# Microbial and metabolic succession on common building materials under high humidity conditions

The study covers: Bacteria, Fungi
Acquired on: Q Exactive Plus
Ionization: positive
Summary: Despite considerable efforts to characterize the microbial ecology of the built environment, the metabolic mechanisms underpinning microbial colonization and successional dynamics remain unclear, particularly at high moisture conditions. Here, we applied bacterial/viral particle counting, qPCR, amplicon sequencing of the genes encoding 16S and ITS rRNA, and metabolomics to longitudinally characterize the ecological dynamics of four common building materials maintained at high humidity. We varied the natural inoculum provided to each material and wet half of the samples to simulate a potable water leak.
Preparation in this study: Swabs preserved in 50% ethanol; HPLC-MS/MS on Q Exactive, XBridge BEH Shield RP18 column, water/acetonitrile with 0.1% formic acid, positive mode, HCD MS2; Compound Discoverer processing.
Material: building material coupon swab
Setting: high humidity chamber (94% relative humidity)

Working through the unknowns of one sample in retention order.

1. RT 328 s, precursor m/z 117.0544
55.0184	8	C3H3O+ (loss of C2H6O2)
57.0342	14	C3H5O+ (loss of C2H4O2)
58.0658	21
59.0498	28	C3H7O+ (loss of C2H2O2)
59.0735	9
69.0340	100	C4H5O+ (loss of CH4O2)
71.0131	10	C3H3O2+ (loss of C2H6O)
71.0497	27	C4H7O+ (loss of CH2O2)
71.0690	7
72.0448	9
72.0812	25
73.0289	26	C3H5O2+ (loss of C2H4O)
73.0652	8	C4H9O+ (loss of CO2)
75.0265	33
88.0760	6
89.0599	15	C4H9O2+ (loss of CO)
89.0792	29
93.0369	13
98.9845	3
99.0442	26	C5H7O2+ (loss of H2O)
100.1121	6
117.0545	17	C5H9O3+ (precursor)
Assignment: C5H9O3+; most likely C5H8O3 as [M+H]+. No structure assigned.

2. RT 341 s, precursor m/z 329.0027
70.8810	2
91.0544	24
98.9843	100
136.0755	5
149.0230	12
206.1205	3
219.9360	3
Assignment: By mass alone: 91.0544 C7H7+. Often a marker: 91.0544 (benzyl or tropylium); isomers are possible.

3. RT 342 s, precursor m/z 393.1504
52.9980	5
64.0593	5
79.0188	5
81.0338	5	C5H5O+
90.9547	5
100.1280	7
149.0230	44	C8H5O3+
150.0264	9
216.0876	100	C10H10N5O+
240.0883	13	C12H10N5O+
258.0993	9
300.1078	93	C14H14N5O3+ (loss of C2H7NO3)
Assignment: [M+H]+ of C16H20N6O6; best candidate, uncertain: COC(=O)NC(C(=O)OC)C(O)Cc1c(C)nc2n(C)c3nc[nH]c3c(=O)n12.
Possible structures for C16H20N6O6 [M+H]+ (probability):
- COC(=O)NC(C(=O)OC)C(O)Cc1c(C)nc2n(C)c3nc[nH]c3c(=O)n12 (0.63)
- none of these (0.37)

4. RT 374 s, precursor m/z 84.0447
56.0501	11	C3H6N+ (loss of CO)
56.9654	2
59.0763	1
67.0173	1	C4H3O+ (loss of NH3)
67.0546	1
84.0447	100	C4H6NO+ (precursor)
Assignment: Best ion formula, uncertain: C4H6NO+.

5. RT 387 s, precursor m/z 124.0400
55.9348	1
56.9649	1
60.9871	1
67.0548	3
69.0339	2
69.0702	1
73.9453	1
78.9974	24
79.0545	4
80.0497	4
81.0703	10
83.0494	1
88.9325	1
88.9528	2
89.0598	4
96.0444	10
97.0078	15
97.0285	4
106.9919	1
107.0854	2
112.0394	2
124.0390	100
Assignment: C6H6NO2+; most likely C6H5NO2 as [M+H]+. No structure assigned.

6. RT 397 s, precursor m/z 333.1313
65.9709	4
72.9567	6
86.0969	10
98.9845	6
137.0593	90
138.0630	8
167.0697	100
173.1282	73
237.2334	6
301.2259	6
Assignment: The ion at 167.0697 would be the monomer if this is a proton-bound dimer. By mass alone: 173.1282 C8H17N2O2+, 86.0969 C5H12N+.

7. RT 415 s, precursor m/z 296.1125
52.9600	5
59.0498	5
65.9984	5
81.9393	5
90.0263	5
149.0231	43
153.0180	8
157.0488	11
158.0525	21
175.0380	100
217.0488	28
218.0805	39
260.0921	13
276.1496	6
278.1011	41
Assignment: Neutral losses: 2 H2O to 260.0921. By mass alone: 59.0498 C3H7O+.

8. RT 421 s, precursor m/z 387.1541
70.0656	7	C4H8N+
75.9294	5
86.0966	10	C5H12N+
95.0859	6	C7H11+
99.0440	9	C5H7O2+
113.9380	7
134.0600	8	C8H8NO+
152.0700	100	C8H10NO2+
153.0737	7
218.0810	8
236.0921	15	C12H14NO4+
275.1389	8
355.9267	7
368.2082	7
387.1543	12	C15H28N2NaO6S+ (precursor)
Assignment: Best ion formula, uncertain: C15H28N2NaO6S+. This ion alone may not settle the call.

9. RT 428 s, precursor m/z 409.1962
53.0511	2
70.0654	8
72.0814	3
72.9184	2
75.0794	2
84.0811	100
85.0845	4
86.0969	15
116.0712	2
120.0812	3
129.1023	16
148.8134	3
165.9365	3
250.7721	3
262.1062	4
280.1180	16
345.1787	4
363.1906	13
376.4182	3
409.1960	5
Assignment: Candidate ion formulas, none certain: C20H29N2O7+ (score 0.65, explains 71%); C21H33N2O2S2+ (score 0.20, explains 71%). If right, neutral C20H28N2O7, [M+H]+. Assuming C20H29N2O7+: fragment formulas: 363.1906 C19H27N2O5+, 280.1180 C14H18NO5+, 262.1062 C14H16NO4+, 129.1023 C6H13N2O+, 86.0969 C5H12N+, 84.0811 C5H10N+, 70.0654 C4H8N+.

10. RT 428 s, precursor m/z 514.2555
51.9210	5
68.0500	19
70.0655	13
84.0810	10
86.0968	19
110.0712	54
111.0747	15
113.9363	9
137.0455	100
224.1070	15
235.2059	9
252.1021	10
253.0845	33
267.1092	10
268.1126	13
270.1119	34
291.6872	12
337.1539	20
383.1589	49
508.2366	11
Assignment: By mass alone: 137.0455 C5H5N4O+, 110.0712 C5H8N3+, 86.0968 C5H12N+, 84.0810 C5H10N+, 70.0655 C4H8N+, 68.0500 C4H6N+. Often a marker: 110.0712 (histidine immonium), 86.0968 (leucine or isoleucine immonium); isomers are possible.

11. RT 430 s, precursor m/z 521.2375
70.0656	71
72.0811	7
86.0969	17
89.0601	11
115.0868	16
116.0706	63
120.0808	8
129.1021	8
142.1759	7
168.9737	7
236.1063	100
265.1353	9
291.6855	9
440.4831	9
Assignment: By mass alone: 129.1021 C6H13N2O+, 120.0808 C8H10N+, 116.0706 C5H10NO2+, 115.0868 C5H11N2O+, 89.0601 C4H9O2+, 86.0969 C5H12N+, 72.0811 C4H10N+, 70.0656 C4H8N+. Often a marker: 86.0969 (leucine or isoleucine immonium), 70.0656 (proline immonium); isomers are possible.

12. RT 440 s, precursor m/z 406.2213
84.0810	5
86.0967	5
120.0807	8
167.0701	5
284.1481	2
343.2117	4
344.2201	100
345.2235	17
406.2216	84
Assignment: By mass alone: 120.0807 C8H10N+. Candidate ion formulas, none certain: C22H32NO6+ (score 0.66, explains 76%).

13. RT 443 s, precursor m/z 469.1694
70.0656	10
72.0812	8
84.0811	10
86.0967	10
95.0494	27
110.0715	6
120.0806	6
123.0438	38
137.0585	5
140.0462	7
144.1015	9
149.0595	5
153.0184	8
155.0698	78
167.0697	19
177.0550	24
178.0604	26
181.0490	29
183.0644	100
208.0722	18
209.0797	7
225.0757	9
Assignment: By mass alone: 123.0438 C7H7O2+, 120.0806 C8H10N+, 95.0494 C6H7O+, 86.0967 C5H12N+, 84.0811 C5H10N+, 72.0812 C4H10N+, 70.0656 C4H8N+. Candidate ion formulas, none certain: C23H25N4O7+ (score 0.13, explains 100%).

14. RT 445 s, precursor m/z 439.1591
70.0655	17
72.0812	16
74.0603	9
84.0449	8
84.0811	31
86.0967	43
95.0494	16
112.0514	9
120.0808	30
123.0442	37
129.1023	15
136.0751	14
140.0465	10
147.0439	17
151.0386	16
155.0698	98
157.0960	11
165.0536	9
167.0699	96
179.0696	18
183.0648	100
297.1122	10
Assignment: Candidate ion formulas, none certain: C22H23N4O6+ (score 0.52, explains 97%). If right, neutral C22H22N4O6, [M+H]+. Assuming C22H23N4O6+: main product ions: 183.0648 C9H11O4+, 179.0696 C10H11O3+, 167.0699 C9H11O3+, 165.0536 C9H9O3+, 155.0698 C8H11O3+, 151.0386 C8H7O3+, 147.0439 C9H7O2+, 136.0751 C8H10NO+, 129.1023 C6H13N2O+, 123.0442 C7H7O2+, 120.0808 C8H10N+, 112.0514 C4H6N3O+, 95.0494 C6H7O+, 86.0967 C5H12N+, 84.0811 C5H10N+, 84.0449 C4H6NO+, 74.0603 C3H8NO+, 72.0812 C4H10N+, 70.0655 C4H8N+.

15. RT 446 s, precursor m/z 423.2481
70.0657	2
84.0812	100	C5H10N+
85.0845	4
86.0967	3
128.0701	11	C6H10NO2+
167.0703	3
258.1480	14	C16H20NO2+
261.1487	2
276.1581	11	C16H22NO3+
279.1581	17	C16H23O4+
317.1856	2
341.2207	9	C21H29N2O2+ (loss of CH6O4)
342.2076	5	C21H28NO3+ (loss of CH7NO3)
359.2317	6	C21H31N2O3+ (loss of CH2O2 + H2O)
360.2177	4
361.2137	5
363.1923	2
377.2419	3
387.2277	10	C22H31N2O4+ (loss of 2 H2O)
405.2393	8	C22H33N2O5+ (loss of H2O)
423.2490	9	C22H35N2O6+ (precursor)
Assignment: Best ion formula, uncertain: C22H35N2O6+. This ion alone may not settle the call.

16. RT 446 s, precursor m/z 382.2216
72.0813	100	C4H10N+
84.0810	20	C5H10N+
86.0970	7	C5H12N+
118.0861	58	C5H12NO2+
137.0215	5
147.0442	7	C9H7O2+
147.0800	64	C10H11O+
149.0230	42	C8H5O3+
161.0964	19	C11H13O+
165.0547	21	C9H9O3+
173.0596	16	C11H9O2+
177.0540	17	C10H9O3+
184.0727	7
185.0982	6
185.1322	8	C14H17+
201.1269	8	C14H17O+
203.1431	22	C14H19O+
229.1219	50
247.1331	23	C15H19O3+
302.1758	8	C18H24NO3+ (loss of C2H8O3)
320.1839	15
321.1896	6
Assignment: C20H32NO6+; most likely C20H31NO6 as [M+H]+. No structure assigned.

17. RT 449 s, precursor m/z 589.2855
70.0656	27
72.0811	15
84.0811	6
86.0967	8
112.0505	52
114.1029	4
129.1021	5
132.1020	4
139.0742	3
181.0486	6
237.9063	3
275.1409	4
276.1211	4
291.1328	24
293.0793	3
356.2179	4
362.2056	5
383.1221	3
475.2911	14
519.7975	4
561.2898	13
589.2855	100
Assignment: By mass alone: 132.1020 C6H14NO2+, 129.1021 C6H13N2O+, 112.0505 C4H6N3O+, 86.0967 C5H12N+, 84.0811 C5H10N+, 72.0811 C4H10N+, 70.0656 C4H8N+. Often a marker: 70.0656 (proline immonium); isomers are possible.

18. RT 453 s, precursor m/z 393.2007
84.0811	100	C5H10N+
85.0844	5
86.0968	6	C5H12N+
120.0806	5	C8H10N+
128.0704	3
137.0592	5	C8H9O2+
149.0229	4
187.0745	4	C12H11O2+
233.1646	2
246.1117	14	C14H16NO3+
247.1147	2
249.1111	5	C14H17O4+
259.0815	7
264.1224	16	C14H18NO4+
291.1014	2
323.1272	2
329.1837	13	C16H27NO6+•
330.1895	2
347.1948	16	C19H27N2O4+ (loss of CH2O2)
348.1983	3
393.2021	11	C20H29N2O6+ (precursor)
Assignment: C20H29N2O6+; most likely C20H28N2O6 as [M+H]+. No structure assigned.

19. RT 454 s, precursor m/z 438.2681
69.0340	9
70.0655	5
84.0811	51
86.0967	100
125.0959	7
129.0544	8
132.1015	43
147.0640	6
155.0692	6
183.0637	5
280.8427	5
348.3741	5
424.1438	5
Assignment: By mass alone: 129.0544 C6H9O3+, 125.0959 C8H13O+, 86.0967 C5H12N+, 84.0811 C5H10N+, 69.0340 C4H5O+. Often a marker: 86.0967 (leucine or isoleucine immonium), 84.0811 (lysine or pipecolate immonium); isomers are possible.

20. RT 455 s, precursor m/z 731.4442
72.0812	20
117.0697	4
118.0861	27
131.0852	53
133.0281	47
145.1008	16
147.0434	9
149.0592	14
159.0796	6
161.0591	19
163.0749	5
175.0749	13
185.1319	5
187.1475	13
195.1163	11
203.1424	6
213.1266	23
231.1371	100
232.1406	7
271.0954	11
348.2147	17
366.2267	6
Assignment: By mass alone: 145.1008 C11H13+, 131.0852 C10H11+, 118.0861 C5H12NO2+, 72.0812 C4H10N+. Candidate ion formulas, none certain: C40H63N2O10+ (score 0.15, explains 100%).

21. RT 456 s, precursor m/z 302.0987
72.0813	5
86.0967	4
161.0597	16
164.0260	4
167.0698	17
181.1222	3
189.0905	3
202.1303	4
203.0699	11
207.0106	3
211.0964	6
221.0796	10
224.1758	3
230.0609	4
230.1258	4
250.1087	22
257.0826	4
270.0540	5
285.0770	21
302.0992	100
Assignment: Ion formula C14H17NNaO5+; adduct and structure open. This ion alone may not settle the call.

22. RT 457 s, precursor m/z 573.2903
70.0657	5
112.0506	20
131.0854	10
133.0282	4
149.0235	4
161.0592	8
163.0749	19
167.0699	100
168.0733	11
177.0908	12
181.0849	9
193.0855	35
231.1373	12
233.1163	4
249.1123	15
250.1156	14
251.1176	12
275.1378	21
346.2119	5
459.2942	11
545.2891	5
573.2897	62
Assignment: By mass alone: 131.0854 C10H11+, 112.0506 C4H6N3O+.
